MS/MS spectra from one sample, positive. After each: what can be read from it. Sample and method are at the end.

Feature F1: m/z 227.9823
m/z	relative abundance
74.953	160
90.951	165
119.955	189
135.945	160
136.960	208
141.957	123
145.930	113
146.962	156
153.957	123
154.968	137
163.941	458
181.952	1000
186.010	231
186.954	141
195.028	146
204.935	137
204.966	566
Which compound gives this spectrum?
Reads as inorganic or metal-containing ion. Retention 1.0 min.

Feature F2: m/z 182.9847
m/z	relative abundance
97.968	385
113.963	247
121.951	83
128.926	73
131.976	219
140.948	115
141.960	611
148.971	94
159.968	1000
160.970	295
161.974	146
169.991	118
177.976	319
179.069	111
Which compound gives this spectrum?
Reads as inorganic or metal-containing ion. Retention 2.6 min.

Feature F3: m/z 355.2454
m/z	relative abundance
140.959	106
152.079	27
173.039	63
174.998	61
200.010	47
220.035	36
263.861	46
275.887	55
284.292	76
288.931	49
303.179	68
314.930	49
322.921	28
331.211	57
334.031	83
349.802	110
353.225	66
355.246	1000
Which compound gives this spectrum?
Best ion formula, uncertain: C18H36NaO5+. Another ion of the same compound would help confirm this. Retention 3.3 min.

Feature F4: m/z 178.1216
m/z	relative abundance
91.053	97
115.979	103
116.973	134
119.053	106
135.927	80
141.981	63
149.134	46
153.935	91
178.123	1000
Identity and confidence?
The ion is C11H16NO+. May be an in-source fragment. Retention 3.2 min.

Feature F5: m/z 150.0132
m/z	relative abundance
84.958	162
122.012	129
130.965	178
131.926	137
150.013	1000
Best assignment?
Reads as inorganic or metal-containing ion. Retention 0.7 min.

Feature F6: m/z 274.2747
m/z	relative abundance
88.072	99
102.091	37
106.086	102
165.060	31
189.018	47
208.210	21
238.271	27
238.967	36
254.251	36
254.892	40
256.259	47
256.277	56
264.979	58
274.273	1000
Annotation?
[M+H]+ of C16H35NO2; a weak lead is Lauryldiethanolamine, CCCCCCCCCCCCN(CCO)CCO or something close to it. Retention 3.6 min.

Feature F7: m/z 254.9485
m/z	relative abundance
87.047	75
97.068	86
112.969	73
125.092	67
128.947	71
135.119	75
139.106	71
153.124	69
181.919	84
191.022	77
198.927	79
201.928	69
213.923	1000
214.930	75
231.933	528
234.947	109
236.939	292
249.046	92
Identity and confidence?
Reads as inorganic or metal-containing ion. Retention 1.2 min.

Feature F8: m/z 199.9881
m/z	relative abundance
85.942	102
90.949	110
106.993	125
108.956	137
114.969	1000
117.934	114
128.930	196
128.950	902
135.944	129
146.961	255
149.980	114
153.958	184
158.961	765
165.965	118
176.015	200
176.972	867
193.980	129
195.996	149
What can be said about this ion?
Reads as inorganic or metal-containing ion. Retention 2.3 min.

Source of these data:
Source: Homo sapiens
Instrument: maXis
Method: maXis QTOF LC-MS
Study: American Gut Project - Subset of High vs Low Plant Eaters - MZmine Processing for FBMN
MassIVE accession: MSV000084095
